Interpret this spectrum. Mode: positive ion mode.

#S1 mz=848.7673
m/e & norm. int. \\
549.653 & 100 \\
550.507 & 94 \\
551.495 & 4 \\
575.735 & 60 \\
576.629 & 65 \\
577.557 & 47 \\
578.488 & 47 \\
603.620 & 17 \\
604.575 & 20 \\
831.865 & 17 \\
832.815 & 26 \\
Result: Tentative composition C53H102NO6+. Retention time: 27.6 min.

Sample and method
Instrument: LTQ Velos ETD
This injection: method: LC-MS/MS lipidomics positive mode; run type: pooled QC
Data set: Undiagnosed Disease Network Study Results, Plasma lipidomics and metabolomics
